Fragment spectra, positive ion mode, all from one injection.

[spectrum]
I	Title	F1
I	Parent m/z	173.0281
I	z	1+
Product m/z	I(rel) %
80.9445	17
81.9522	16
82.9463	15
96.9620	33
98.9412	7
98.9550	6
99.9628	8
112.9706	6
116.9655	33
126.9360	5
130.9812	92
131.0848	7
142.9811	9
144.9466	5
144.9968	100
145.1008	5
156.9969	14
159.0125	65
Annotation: Likely inorganic or metal-containing ion. A better scan would help confirm this. Eluted at 878 s.

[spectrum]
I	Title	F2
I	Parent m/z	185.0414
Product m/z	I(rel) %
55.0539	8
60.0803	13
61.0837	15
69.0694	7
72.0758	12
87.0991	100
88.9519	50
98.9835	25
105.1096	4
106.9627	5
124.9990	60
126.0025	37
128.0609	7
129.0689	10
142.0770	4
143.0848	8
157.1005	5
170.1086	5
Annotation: Best ion formula, uncertain: C6H10NaO5+. This spectrum alone may not be enough to confirm it. Some main peaks are unassigned, so the spectrum may be mixed. Eluted at 864 s.

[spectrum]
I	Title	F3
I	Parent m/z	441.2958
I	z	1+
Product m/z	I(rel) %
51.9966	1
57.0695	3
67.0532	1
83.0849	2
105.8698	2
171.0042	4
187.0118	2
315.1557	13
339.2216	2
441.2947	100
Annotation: C26H42NaO4+; most likely C26H42O4 as [M+Na]+. No structure assigned. Eluted at 877 s.

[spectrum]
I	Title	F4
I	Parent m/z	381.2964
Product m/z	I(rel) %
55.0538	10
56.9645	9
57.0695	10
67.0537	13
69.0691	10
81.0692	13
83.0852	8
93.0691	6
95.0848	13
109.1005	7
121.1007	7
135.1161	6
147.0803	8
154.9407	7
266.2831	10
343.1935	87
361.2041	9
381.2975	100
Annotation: Low-mass fragments fit 135.1161 C10H15+, 121.1007 C9H13+, 109.1005 C8H13+, 95.0848 C7H11+, 93.0691 C7H9+, 83.0852 C6H11+, 81.0692 C6H9+, 69.0691 C5H9+, 67.0537 C5H7+, 57.0695 C4H9+, 55.0538 C4H7+. No confident formula. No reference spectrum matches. Eluted at 872 s.

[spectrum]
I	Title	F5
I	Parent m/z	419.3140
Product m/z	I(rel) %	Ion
55.0539	7	C4H7+
57.0695	74	C4H9+
67.0537	15	C5H7+
69.0692	10	C5H9+
71.0850	100	C5H11+
81.0693	22	C6H9+
83.0850	8	C6H11+
85.1005	47	C6H13+
86.0959	9
95.0847	20	C7H11+
97.1004	7	C7H13+
109.1006	10	C8H13+
121.1003	5	C9H13+
123.1161	5	C9H15+
124.9990	9
135.1158	5	C10H15+
149.0224	89	C8H5O3+
163.0149	14
Annotation: [M+H]+ of C26H42O4; probably Diisononyl phthalate, CC(C)CCCCCCOC(=O)c1ccccc1C(=O)OCCCCCCC(C)C or a near isomer. Eluted at 874 s.
Candidates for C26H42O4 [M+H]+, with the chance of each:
  Diisononyl phthalate, CC(C)CCCCCCOC(=O)c1ccccc1C(=O)OCCCCCCC(C)C (40%)
  Dinonyl phthalate, CCCCCCCCCOC(=O)c1ccccc1C(=O)OCCCCCCCCC (5%)
  Bis(3,5,5-trimethylhexyl) phthalate, CC(CCOC(=O)c1ccccc1C(=O)OCCC(C)CC(C)(C)C)CC(C)(C)C (5%)
  Maxacalcitol, C=C1C(=CC=C2CCCC3(C)C2CCC3C(C)OCCC(C)(C)O)CC(O)CC1O (4%)
  something else (46%)

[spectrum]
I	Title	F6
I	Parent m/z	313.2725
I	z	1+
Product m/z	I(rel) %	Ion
55.0539	12	C4H7+
57.0331	30	C3H5O+
57.0694	100	C4H9+
58.0728	26
67.0538	13	C5H7+
69.0693	21	C5H9+
71.0850	60	C5H11+
72.0883	25
81.0693	24	C6H9+
82.0727	11
83.0850	18	C6H11+
84.0882	8
85.1005	24	C6H13+
86.1037	10
95.0848	31	C7H11+
96.0882	12
109.1004	13	C8H13+
300.0611	27
Annotation: Tentatively the lipid MG 16:0 (C19H38O4, [M+H-H2O]+). Eluted at 873 s.

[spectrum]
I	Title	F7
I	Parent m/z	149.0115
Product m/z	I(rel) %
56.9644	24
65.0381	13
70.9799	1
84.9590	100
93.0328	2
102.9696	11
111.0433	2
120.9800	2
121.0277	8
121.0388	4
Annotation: Probably not a sample metabolite as such: calcium adduct ion, CaC3H9O4+. A better scan would help confirm this. Eluted at 876 s.

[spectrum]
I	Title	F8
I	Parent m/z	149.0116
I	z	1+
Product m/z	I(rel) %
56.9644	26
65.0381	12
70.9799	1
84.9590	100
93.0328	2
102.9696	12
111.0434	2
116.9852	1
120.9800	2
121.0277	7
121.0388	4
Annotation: Probably not a sample metabolite as such: calcium adduct ion, CaC3H9O4+. A better scan would help confirm this. Eluted at 865 s.

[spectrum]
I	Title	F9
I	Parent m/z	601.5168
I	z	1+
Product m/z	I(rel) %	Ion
55.0537	46	C4H7+
57.0693	46	C4H9+
67.0536	71	C5H7+
69.0692	70	C5H9+
71.0848	27	C5H11+
79.0534	19	C6H7+
81.0691	94	C6H9+
83.0847	61	C6H11+
85.1003	18	C6H13+
93.0690	27	C7H9+
95.0846	100	C7H11+
97.1003	43	C7H13+
107.0847	20	C8H11+
109.1002	51	C8H13+
121.1002	35	C9H13+
123.1159	21	C9H15+
135.1158	25	C10H15+
252.2673	20
Annotation: C39H69O4+; most likely C39H70O5 as [M+H-H2O]+. No structure assigned. Class: Glycerolipids. Eluted at 877 s.

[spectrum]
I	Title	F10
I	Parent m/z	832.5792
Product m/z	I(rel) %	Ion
55.0539	4	C4H7+
57.0695	4
67.0537	16	C5H7+
69.0693	6	C5H9+
71.0724	8
79.0537	4
81.0693	19	C6H9+
83.0849	4	C6H11+
86.0957	53	C5H12N+
93.0691	6	C7H9+
95.0848	18	C7H11+
109.1002	7	C8H13+
121.1002	4
124.9990	4
146.9809	100	C2H5NaO4P+
184.0724	29
627.5358	7
649.5140	27
Annotation: C46H84NNaO8P+; most likely C46H84NO8P as [M+Na]+. No structure assigned. Class: Glycerophospholipids. Eluted at 875 s.

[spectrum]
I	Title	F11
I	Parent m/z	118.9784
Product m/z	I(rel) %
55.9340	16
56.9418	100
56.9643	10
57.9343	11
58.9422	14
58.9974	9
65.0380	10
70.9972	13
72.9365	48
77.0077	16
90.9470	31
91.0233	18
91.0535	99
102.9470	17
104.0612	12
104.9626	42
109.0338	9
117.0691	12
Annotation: Probably not a sample metabolite as such: iron adduct ion, FeC2H7O2+. Eluted at 877 s.

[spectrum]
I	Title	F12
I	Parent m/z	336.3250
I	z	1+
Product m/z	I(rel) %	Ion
55.0538	63	C4H7+
57.0694	40	C4H9+
67.0537	52	C5H7+
69.0693	96	C5H9+
71.0849	20	C5H11+
81.0692	94	C6H9+
83.0848	81	C6H11+
93.0691	21	C7H9+
95.0848	100	C7H11+
97.1004	57	C7H13+
109.1003	61	C8H13+
111.1159	21	C8H15+
121.1003	27	C9H13+
123.1160	33	C9H15+
135.1159	23	C10H15+
301.2880	23
319.2983	52	C22H39O+ (loss of NH3)
336.3249	34	precursor
Annotation: Tentatively the lipid FA 22:2 amide (C22H41NO, [M+H]+). Eluted at 866 s.

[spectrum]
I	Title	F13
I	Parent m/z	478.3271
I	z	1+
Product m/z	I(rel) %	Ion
57.0694	10	C4H9+
60.0802	3
69.0693	2
71.0723	6
71.0848	7	C5H11+
81.0690	4	C6H9+
83.0848	3
85.1004	5	C6H13+
86.0956	100	C5H12N+
95.0846	5	C7H11+
109.1009	3
124.9988	21	C2H6O4P+
163.0144	34	C5H8O4P+
181.0247	7	C5H10O5P+
184.0721	9	C5H15NO4P+
283.2636	2
419.2545	20
478.3272	100	precursor
Annotation: Tentatively the lipid LPC 16:0 (C24H50NO7P, [M+H-H2O]+). Eluted at 879 s.

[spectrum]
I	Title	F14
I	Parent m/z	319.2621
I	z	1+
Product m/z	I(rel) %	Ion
55.0540	32	C4H7+
67.0539	62	C5H7+
69.0696	33	C5H9+
79.0539	47	C6H7+
81.0695	75	C6H9+
91.0538	33	C7H7+
93.0694	93	C7H9+
95.0851	64	C7H11+
105.0694	36	C8H9+
107.0850	57	C8H11+
119.0850	60	C9H11+
121.1007	100	C9H13+
133.1007	50	C10H13+
135.1163	37	C10H15+
147.1163	45	C11H15+
161.1320	32	C12H17+
245.2256	28	C18H29+ (loss of C3H6O2)
319.2623	60	precursor
Annotation: Tentatively the lipid FA 20:3;O methyl ester (C21H36O3, [M+H-H2O]+). Eluted at 876 s.

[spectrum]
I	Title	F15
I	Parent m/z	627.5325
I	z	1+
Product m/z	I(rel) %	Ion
57.0695	98	C4H9+
67.0537	63	C5H7+
69.0693	30	C5H9+
71.0850	77	C5H11+
79.0537	36	C6H7+
81.0692	62	C6H9+
83.0849	29	C6H11+
85.1005	41	C6H13+
91.0535	64	C7H7+
93.0691	36	C7H9+
95.0848	76	C7H11+
97.1004	23	C7H13+
105.0692	34	C8H9+
109.1004	36	C8H13+
119.0847	45	C9H11+
133.1003	22	C10H13+
341.3040	100
627.5316	33	precursor
Annotation: Best ion formula, uncertain: C41H71O4+. Eluted at 865 s.

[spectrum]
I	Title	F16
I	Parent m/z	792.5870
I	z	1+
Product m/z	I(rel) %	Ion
60.0803	3
71.0724	2
86.0957	17	C5H12N+
87.0991	3
98.9835	2
104.1062	2
124.9991	9	C2H6O4P+
146.9810	3
184.0726	100	C5H15NO4P+
185.0759	23
186.0771	8
Annotation: Likely the lipid PC O-38:6 (C46H82NO7P, [M+H]+). Eluted at 869 s.

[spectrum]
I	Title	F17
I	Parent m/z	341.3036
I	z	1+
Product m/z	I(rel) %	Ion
55.0539	12	C4H7+
57.0331	32	C3H5O+
57.0695	100	C4H9+
58.0728	23
67.0538	13	C5H7+
69.0694	16	C5H9+
71.0850	59	C5H11+
72.0883	21
73.0463	11
81.0692	18	C6H9+
83.0849	13	C6H11+
85.1006	31	C6H13+
86.1038	12
91.0567	19
95.0848	24	C7H11+
96.0881	13
97.1007	10	C7H13+
109.1004	11	C8H13+
Annotation: Likely the lipid MG 18:0 (C21H42O4, [M+H-H2O]+). Eluted at 873 s.

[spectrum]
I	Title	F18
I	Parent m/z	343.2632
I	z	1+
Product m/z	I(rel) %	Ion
67.0537	76	C5H7+
81.0692	100	C6H9+
91.0535	63	C7H7+
93.0690	81	C7H9+
95.0848	69	C7H11+
107.0845	66	C8H11+
117.0690	60	C9H9+
119.0847	61	C9H11+
120.0884	60
121.1004	69	C9H13+
122.1036	53
131.0849	74	C10H11+
133.1003	71	C10H13+
146.1038	60
174.1352	58
270.2289	87
294.2289	59
312.2393	94
Annotation: Best ion formula, uncertain: C23H35O2+. Eluted at 869 s.

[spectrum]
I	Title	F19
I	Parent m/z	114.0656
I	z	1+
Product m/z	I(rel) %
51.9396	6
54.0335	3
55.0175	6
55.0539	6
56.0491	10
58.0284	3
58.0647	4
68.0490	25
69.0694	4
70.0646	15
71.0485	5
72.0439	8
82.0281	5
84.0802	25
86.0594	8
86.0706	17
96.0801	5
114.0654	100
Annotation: C4H8N3O+; most likely C4H7N3O as [M+H]+. No structure assigned. Eluted at 871 s.

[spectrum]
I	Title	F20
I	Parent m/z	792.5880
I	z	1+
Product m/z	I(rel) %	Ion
57.0694	5	C4H9+
60.0803	3
67.0537	5	C5H7+
71.0723	4
71.0850	3
81.0692	6	C6H9+
86.0957	37	C5H12N+
95.0848	5	C7H11+
104.1062	3
109.1004	3
124.9990	8	C2H6O4P+
146.9810	54
184.0726	100	C5H15NO4P+
185.0758	6
186.0767	2
589.5206	6
611.5013	14
735.4945	3
Annotation: Likely the lipid PC O-38:6 (C46H82NO7P, [M+H]+). Eluted at 878 s.

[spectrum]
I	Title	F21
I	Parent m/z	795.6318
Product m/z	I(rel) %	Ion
56.0491	1
60.0803	4	C3H10N+
71.0723	3
86.0957	31	C5H12N+
87.0992	2
95.0847	1
98.9834	2
104.1062	2
124.9991	9
146.9809	16	C2H5NaO4P+
184.0726	100
185.0759	15
186.0771	10
572.5804	1
612.5696	17
736.5637	6
Annotation: Best ion formula, uncertain: C44H89N2NaO6P+. A better scan would help confirm this. Eluted at 869 s.

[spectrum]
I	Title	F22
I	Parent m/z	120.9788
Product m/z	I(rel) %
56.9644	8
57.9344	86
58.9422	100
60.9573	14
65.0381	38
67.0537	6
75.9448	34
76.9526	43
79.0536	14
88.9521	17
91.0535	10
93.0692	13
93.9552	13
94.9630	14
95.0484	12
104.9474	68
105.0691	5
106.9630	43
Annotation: Likely inorganic or metal-containing ion. Eluted at 876 s.

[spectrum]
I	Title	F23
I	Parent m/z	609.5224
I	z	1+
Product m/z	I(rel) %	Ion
55.0538	3
57.0331	38	C3H5O+
57.0695	100	C4H9+
67.0537	4
69.0694	3
71.0850	82	C5H11+
79.0535	2
81.0692	3
85.1005	54	C6H13+
91.0535	4
93.0693	3
95.0847	3
99.1162	5	C7H15+
105.0690	3
113.1315	2
119.0847	2
131.0849	2
609.5219	3	precursor
Annotation: Best ion formula, uncertain: C41H69O3+. This ion alone may not settle the call. Eluted at 878 s.

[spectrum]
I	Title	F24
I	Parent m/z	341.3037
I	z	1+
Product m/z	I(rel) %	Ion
55.0538	10	C4H7+
57.0330	30	C3H5O+
57.0694	100	C4H9+
67.0536	11	C5H7+
69.0693	16	C5H9+
71.0849	65	C5H11+
73.0461	5
81.0691	18	C6H9+
83.0848	15	C6H11+
85.1004	36	C6H13+
91.0566	11
95.0847	27	C7H11+
97.1004	12	C7H13+
109.1003	14	C8H13+
111.1159	5	C8H15+
123.1161	6	C9H15+
285.2778	6	C18H37O2+ (loss of C3H4O)
341.3041	60	precursor
Annotation: Likely the lipid MG 18:0 (C21H42O4, [M+H-H2O]+). Eluted at 872 s.

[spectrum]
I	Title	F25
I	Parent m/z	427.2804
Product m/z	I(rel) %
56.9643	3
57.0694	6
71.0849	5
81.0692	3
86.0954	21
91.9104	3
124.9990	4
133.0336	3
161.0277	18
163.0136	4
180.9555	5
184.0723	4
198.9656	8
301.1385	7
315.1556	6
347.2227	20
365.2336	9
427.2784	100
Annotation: Low-mass fragments fit 86.0954 C5H12N+, 81.0692 C6H9+, 71.0849 C5H11+, 57.0694 C4H9+. No confident formula. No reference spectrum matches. Eluted at 879 s.

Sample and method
Source: Homo sapiens
Mass spectrometer: Orbitrap Fusion Lumos
Run details: group: suite 1 material C; method: C18 HSS T3, positive mode; material: plasma (NIST RM 8231 suite); extract: cold ethanol protein precipitation
Data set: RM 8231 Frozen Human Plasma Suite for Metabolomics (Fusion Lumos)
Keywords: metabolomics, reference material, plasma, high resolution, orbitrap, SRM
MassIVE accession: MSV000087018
